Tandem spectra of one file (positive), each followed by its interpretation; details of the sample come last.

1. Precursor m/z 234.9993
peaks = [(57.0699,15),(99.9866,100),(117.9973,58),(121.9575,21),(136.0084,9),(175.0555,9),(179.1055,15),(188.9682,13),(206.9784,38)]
Likely inorganic or metal-containing ion. Confidence 0.80. Eluted at 33.7 min.

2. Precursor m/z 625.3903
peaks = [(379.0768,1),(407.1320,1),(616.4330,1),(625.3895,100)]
The ion is C32H58NaO10+. This ion alone may not settle the call. Eluted at 33.9 min.

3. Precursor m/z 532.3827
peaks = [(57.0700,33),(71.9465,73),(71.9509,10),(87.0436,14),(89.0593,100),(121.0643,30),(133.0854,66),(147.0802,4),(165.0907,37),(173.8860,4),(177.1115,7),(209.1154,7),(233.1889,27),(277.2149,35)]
Likely CC(C)(C)CC(C)(C)c1ccc(OCCOCCOCCOCCOCCOCCOCCO)cc1 (C28H50O8, [M+NH4]+). Class: Benzene and substituted derivatives. Confidence 0.77. Eluted at 33.6 min.
Candidates for C28H50O8 [M+NH4]+, with the chance of each: 0.77 CC(C)(C)CC(C)(C)c1ccc(OCCOCCOCCOCCOCCOCCOCCO)cc1; 0.23 something else

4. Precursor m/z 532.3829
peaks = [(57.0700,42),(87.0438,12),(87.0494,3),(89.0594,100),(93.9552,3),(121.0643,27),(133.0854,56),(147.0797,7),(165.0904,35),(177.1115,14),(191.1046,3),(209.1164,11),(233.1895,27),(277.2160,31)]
Likely CC(C)(C)CC(C)(C)c1ccc(OCCOCCOCCOCCOCCOCCOCCO)cc1 (C28H50O8, [M+NH4]+). Class: Benzene and substituted derivatives. Confidence 0.78. Eluted at 33.9 min.
Candidates for C28H50O8 [M+NH4]+, with the chance of each: 0.78 CC(C)(C)CC(C)(C)c1ccc(OCCOCCOCCOCCOCCOCCOCCO)cc1; 0.22 something else

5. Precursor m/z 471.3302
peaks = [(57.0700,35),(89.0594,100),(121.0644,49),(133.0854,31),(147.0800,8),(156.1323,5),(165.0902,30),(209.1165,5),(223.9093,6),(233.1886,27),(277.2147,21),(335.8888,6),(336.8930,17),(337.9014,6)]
[M+H]+ of C26H46O7; a weak lead is CC(C)(C)CC(C)(C)c1ccc(OCCOCCOCCOCCOCCOCCO)cc1 or something close to it. Class: Benzene and substituted derivatives. Confidence 0.53. Eluted at 33.7 min.
Candidates for C26H46O7 [M+H]+, with the chance of each: 0.45 CC(C)(C)CC(C)(C)c1ccc(OCCOCCOCCOCCOCCOCCO)cc1; 0.55 something else

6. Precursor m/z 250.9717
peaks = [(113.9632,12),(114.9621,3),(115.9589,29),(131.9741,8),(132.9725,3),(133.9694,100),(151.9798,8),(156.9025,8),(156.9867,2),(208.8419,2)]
Likely inorganic or metal-containing ion. Confidence 0.80. Eluted at 33.9 min.

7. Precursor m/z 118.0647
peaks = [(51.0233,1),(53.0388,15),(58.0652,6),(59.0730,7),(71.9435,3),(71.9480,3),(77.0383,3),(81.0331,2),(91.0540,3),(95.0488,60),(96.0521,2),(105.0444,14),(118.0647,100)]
Ion formula probably C8H8N+. Eluted at 33.4 min.

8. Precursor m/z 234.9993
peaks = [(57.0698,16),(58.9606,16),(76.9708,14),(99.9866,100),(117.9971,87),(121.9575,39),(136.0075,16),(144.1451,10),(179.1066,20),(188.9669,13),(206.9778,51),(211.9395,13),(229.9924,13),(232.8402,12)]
Likely inorganic or metal-containing ion. Confidence 0.80. Eluted at 33.5 min.

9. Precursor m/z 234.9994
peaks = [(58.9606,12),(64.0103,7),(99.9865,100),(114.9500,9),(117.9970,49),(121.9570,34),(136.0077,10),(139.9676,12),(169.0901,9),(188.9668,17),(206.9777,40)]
Likely inorganic or metal-containing ion. Confidence 0.80. Eluted at 33.9 min.

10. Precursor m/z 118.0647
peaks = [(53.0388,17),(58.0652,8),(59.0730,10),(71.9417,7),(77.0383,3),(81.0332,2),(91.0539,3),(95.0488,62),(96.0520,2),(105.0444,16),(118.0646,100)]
Ion formula probably C8H8N+. Eluted at 33.9 min.

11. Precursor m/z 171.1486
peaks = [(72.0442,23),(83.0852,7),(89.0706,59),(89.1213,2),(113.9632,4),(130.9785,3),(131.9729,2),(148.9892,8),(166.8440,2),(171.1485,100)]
C9H19N2O+; most likely C9H18N2O as [M+H]+. No structure assigned. Confidence 0.88. Eluted at 33.8 min.
Candidates for C9H18N2O [M+H]+, with the chance of each: 0.14 3-Cyclohexyl-1,1-dimethylurea, CN(C)C(=O)NC1CCCCC1; 0.86 something else

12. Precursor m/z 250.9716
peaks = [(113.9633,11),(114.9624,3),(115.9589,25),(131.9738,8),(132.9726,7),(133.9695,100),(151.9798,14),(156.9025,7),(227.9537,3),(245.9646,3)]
Likely inorganic or metal-containing ion. Confidence 0.80. Eluted at 33.6 min.

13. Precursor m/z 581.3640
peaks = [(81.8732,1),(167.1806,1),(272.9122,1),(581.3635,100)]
The ion is C30H54NaO9+. This ion alone may not settle the call. Eluted at 33.5 min.

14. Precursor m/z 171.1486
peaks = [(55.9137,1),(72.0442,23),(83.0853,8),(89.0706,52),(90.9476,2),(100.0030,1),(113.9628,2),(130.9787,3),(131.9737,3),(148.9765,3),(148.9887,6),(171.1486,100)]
C9H19N2O+; most likely C9H18N2O as [M+H]+. No structure assigned. Confidence 0.88. Eluted at 33.4 min.
Candidates for C9H18N2O [M+H]+, with the chance of each: 0.14 3-Cyclohexyl-1,1-dimethylurea, CN(C)C(=O)NC1CCCCC1; 0.86 something else

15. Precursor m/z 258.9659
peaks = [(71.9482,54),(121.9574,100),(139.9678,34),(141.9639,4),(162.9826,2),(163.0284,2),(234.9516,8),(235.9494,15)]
Likely inorganic or metal-containing ion. Confidence 0.80. Eluted at 33.8 min.

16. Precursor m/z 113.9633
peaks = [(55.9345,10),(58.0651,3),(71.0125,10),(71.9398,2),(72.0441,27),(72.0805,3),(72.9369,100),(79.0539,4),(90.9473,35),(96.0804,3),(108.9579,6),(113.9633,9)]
Likely inorganic or metal-containing ion. Confidence 0.80. Eluted at 33.6 min.

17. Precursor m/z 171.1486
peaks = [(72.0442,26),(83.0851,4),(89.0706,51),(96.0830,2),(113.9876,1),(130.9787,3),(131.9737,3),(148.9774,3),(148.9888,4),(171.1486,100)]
C9H19N2O+; most likely C9H18N2O as [M+H]+. No structure assigned. Confidence 0.89. Eluted at 34.0 min.
Candidates for C9H18N2O [M+H]+, with the chance of each: 0.14 3-Cyclohexyl-1,1-dimethylurea, CN(C)C(=O)NC1CCCCC1; 0.86 something else

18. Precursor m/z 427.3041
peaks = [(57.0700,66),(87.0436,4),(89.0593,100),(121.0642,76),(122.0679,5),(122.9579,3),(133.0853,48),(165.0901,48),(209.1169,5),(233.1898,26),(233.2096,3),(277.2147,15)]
[M+H]+ of C24H42O6; a weak lead is CC(C)(C)CC(C)(C)c1ccc(OCCOCCOCCOCCOCCO)cc1 or something close to it. Class: Benzene and substituted derivatives. Confidence 0.51. Eluted at 33.5 min.
Candidates for C24H42O6 [M+H]+, with the chance of each: 0.40 CC(C)(C)CC(C)(C)c1ccc(OCCOCCOCCOCCOCCO)cc1; 0.60 something else

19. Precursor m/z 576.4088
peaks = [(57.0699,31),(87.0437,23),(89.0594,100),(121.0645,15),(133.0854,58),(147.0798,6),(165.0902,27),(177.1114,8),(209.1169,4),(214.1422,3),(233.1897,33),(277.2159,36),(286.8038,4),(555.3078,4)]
[M+NH4]+ of C30H54O9; a weak lead is Anapoe-X-114, CC(C)(C)CC(C)(C)c1ccc(OCCOCCOCCOCCOCCOCCOCCOCCO)cc1 or something close to it. Confidence 0.52. Eluted at 34.0 min.
Candidates for C30H54O9 [M+NH4]+, with the chance of each: 0.32 Anapoe-X-114, CC(C)(C)CC(C)(C)c1ccc(OCCOCCOCCOCCOCCOCCOCCOCCO)cc1; 0.11 CCCCCCCCc1ccc(OCCOCCOCCOCCOCCOCCOCCOCCO)cc1; 0.57 something else

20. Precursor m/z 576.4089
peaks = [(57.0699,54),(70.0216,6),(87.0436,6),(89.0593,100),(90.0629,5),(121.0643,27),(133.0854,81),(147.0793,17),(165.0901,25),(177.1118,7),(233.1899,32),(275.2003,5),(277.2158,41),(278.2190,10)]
Likely Anapoe-X-114, CC(C)(C)CC(C)(C)c1ccc(OCCOCCOCCOCCOCCOCCOCCOCCO)cc1 (C30H54O9, [M+NH4]+). Class: Benzene and substituted derivatives. Confidence 0.71. Eluted at 34.0 min.
Candidates for C30H54O9 [M+NH4]+, with the chance of each: 0.71 Anapoe-X-114, CC(C)(C)CC(C)(C)c1ccc(OCCOCCOCCOCCOCCOCCOCCOCCO)cc1; 0.29 something else

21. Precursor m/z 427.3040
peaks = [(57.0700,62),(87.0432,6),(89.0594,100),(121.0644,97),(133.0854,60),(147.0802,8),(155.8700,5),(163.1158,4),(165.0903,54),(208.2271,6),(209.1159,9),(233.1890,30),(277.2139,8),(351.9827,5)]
[M+H]+ of C24H42O6; a weak lead is CC(C)(C)CC(C)(C)c1ccc(OCCOCCOCCOCCOCCO)cc1 or something close to it. Class: Benzene and substituted derivatives. Confidence 0.52. Eluted at 33.7 min.
Candidates for C24H42O6 [M+H]+, with the chance of each: 0.40 CC(C)(C)CC(C)(C)c1ccc(OCCOCCOCCOCCOCCO)cc1; 0.60 something else

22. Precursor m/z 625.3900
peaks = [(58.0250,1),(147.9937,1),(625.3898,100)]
The ion is C32H58NaO10+. This ion alone may not settle the call. Eluted at 33.7 min.

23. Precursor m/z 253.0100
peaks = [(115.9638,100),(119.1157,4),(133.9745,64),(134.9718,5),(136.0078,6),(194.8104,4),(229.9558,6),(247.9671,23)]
Likely inorganic or metal-containing ion. Confidence 0.80. Eluted at 33.5 min.

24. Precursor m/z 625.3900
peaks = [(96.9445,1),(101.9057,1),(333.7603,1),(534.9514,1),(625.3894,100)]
The ion is C32H58NaO10+. This ion alone may not settle the call. Eluted at 33.6 min.

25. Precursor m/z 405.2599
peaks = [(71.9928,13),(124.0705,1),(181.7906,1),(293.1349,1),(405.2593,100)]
The ion is C22H38NaO5+. This ion alone may not settle the call. Eluted at 33.5 min.

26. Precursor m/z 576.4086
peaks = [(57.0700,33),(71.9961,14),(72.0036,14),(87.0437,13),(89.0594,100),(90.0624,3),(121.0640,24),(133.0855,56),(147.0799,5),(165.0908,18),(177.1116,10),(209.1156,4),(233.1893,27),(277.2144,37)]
[M+NH4]+ of C30H54O9; a weak lead is Anapoe-X-114, CC(C)(C)CC(C)(C)c1ccc(OCCOCCOCCOCCOCCOCCOCCOCCO)cc1 or something close to it. Confidence 0.52. Eluted at 33.8 min.
Candidates for C30H54O9 [M+NH4]+, with the chance of each: 0.32 Anapoe-X-114, CC(C)(C)CC(C)(C)c1ccc(OCCOCCOCCOCCOCCOCCOCCOCCO)cc1; 0.11 CCCCCCCCc1ccc(OCCOCCOCCOCCOCCOCCOCCOCCO)cc1; 0.57 something else

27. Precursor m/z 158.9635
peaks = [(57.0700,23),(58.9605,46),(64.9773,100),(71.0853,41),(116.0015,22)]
No formula scored well. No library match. Eluted at 33.6 min.

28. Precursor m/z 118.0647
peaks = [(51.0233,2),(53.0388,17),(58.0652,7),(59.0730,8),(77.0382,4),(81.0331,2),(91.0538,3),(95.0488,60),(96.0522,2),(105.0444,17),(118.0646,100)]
Ion formula probably C8H8N+. Eluted at 33.6 min.

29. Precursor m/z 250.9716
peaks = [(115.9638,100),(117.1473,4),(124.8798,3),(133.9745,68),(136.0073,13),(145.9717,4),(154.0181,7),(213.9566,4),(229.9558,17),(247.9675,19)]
Likely inorganic or metal-containing ion. Confidence 0.80. Eluted at 33.6 min.

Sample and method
Species: Staphylococcus aureus
Mass spectrometer: Q Exactive Plus
Strain: SA113
Extract: trypsin digest in MeOH/H2O 1:1
Material: purified lipoprotein Lpl1 tryptic digest
Data set: Staphylococcus aureus lipopeptides
